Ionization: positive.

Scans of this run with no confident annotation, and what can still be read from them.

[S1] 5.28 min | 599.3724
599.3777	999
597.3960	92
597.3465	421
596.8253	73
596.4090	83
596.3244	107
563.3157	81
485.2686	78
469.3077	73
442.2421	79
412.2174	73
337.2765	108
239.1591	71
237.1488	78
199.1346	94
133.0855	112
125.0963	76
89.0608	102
By mass alone: 133.0855 C6H13O3+, 125.0963 C8H13O+. Commonly read as 133.0855 (polyethylene glycol unit), though other structures fit. No formula scored well. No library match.

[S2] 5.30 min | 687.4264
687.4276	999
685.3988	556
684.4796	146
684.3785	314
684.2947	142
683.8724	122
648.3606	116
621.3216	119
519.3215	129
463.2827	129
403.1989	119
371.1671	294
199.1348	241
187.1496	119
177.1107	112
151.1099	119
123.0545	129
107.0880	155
No formula scored well. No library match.

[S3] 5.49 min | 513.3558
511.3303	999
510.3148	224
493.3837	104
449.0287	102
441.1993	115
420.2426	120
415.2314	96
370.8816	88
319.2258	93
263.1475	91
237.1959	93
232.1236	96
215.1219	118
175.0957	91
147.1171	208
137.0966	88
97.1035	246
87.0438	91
By mass alone: 147.1171 C11H15+, 87.0438 C4H7O2+. No formula scored well. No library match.

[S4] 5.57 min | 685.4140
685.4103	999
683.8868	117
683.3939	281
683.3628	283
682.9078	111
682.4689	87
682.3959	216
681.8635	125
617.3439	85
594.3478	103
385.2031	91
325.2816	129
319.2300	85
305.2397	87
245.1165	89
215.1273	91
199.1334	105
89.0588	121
Precursor loses C3H9NO2 to 594.3478. By mass alone: 89.0588 C4H9O2+. Commonly read as 89.0588 (polyethylene glycol unit), though other structures fit. No formula scored well. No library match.

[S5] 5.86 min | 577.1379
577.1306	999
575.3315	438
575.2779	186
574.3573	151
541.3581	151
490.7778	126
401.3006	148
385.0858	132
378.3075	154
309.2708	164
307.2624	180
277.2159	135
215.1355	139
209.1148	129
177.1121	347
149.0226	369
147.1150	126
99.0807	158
By mass alone: 99.0807 C6H11O+. No formula scored well. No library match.

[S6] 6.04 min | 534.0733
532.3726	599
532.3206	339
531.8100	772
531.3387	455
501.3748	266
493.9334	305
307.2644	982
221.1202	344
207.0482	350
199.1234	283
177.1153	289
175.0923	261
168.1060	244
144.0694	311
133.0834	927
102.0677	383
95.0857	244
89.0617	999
By mass alone: 95.0857 C7H11+. No formula scored well. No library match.

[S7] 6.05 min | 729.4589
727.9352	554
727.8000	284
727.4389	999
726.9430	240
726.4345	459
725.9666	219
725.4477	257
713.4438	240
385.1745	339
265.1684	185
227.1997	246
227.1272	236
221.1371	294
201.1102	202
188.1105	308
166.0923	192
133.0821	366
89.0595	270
By mass alone: 89.0595 C4H9O2+. Commonly read as 89.0595 (polyethylene glycol unit), though other structures fit. No formula scored well. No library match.

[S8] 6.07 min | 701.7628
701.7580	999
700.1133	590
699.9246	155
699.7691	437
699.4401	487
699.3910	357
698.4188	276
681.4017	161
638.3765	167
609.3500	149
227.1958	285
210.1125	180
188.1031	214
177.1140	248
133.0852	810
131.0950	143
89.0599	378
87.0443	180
By mass alone: 89.0599 C4H9O2+, 87.0443 C4H7O2+. Commonly read as 89.0599 (polyethylene glycol unit), though other structures fit. No formula scored well. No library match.

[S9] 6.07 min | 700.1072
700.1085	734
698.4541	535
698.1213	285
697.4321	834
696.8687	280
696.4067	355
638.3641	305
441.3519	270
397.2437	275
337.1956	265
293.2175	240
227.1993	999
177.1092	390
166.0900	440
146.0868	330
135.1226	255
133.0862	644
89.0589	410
By mass alone: 133.0862 C6H13O3+, 89.0589 C4H9O2+. Commonly read as 133.0862 (polyethylene glycol unit), 89.0589 (polyethylene glycol unit), though other structures fit. No formula scored well. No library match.

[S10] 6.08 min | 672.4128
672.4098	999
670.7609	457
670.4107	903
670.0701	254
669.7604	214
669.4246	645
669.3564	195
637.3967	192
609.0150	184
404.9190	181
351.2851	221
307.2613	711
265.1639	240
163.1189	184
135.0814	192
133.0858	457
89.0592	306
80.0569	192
By mass alone: 133.0858 C6H13O3+, 89.0592 C4H9O2+. Commonly read as 133.0858 (polyethylene glycol unit), 89.0592 (polyethylene glycol unit), though other structures fit. No formula scored well. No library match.

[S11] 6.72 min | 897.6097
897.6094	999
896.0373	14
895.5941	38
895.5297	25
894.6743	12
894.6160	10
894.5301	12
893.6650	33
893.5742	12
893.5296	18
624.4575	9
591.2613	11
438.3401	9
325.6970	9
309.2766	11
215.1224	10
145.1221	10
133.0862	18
By mass alone: 145.1221 C8H17O2+, 133.0862 C6H13O3+. Commonly read as 133.0862 (polyethylene glycol unit), though other structures fit. No formula scored well. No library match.

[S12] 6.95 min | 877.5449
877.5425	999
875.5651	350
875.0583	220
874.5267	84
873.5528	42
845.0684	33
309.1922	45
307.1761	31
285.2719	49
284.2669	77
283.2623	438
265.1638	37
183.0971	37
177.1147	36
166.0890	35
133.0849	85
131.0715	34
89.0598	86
By mass alone: 89.0598 C4H9O2+. Commonly read as 89.0598 (polyethylene glycol unit), though other structures fit. No formula scored well. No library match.

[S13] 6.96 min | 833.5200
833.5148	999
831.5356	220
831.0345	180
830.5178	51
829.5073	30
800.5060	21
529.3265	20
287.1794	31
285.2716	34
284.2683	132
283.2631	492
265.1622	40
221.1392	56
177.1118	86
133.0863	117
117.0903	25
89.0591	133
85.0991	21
By mass alone: 133.0863 C6H13O3+, 89.0591 C4H9O2+. Commonly read as 133.0863 (polyethylene glycol unit), 89.0591 (polyethylene glycol unit), though other structures fit. No formula scored well. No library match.

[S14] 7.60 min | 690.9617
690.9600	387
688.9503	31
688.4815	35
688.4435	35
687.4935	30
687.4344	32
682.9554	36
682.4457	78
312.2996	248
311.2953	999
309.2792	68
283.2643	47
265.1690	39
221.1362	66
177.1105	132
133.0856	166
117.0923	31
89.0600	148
By mass alone: 133.0856 C6H13O3+, 89.0600 C4H9O2+. Commonly read as 133.0856 (polyethylene glycol unit), though other structures fit. No formula scored well. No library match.

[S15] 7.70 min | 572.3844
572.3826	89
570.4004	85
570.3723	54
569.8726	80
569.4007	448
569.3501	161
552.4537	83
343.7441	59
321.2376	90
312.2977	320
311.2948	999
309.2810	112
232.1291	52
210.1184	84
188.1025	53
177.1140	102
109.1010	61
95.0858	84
By mass alone: 109.1010 C8H13+, 95.0858 C7H11+. No formula scored well. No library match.

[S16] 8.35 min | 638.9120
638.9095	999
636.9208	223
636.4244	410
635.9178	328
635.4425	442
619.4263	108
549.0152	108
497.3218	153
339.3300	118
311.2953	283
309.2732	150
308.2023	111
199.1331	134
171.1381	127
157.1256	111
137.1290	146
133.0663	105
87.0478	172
By mass alone: 171.1381 C10H19O2+. No formula scored well. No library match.

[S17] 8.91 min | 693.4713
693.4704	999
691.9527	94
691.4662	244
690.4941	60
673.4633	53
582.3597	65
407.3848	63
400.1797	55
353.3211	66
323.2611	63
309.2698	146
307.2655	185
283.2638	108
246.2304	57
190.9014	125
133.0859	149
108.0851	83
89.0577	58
Precursor loses HF to 673.4633. By mass alone: 133.0859 C6H13O3+. Commonly read as 133.0859 (polyethylene glycol unit), though other structures fit. No formula scored well. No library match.

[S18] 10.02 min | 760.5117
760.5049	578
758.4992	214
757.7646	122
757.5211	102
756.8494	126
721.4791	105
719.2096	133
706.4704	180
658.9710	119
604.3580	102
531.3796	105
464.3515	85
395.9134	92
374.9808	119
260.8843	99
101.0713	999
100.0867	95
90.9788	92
By mass alone: 101.0713 C4H9N2O+, 100.0867 C4H10N3+. No formula scored well. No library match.

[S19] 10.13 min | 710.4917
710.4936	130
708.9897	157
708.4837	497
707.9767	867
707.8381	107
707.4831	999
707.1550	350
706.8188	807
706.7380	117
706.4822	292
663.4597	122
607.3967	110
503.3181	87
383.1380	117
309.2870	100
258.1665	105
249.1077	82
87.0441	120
By mass alone: 87.0441 C4H7O2+. No formula scored well. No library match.

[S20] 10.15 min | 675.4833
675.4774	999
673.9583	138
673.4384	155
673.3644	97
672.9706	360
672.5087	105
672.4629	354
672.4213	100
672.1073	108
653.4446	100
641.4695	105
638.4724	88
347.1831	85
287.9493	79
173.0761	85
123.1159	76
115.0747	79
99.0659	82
By mass alone: 123.1159 C9H15+, 99.0659 C3H7N4+. No formula scored well. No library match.
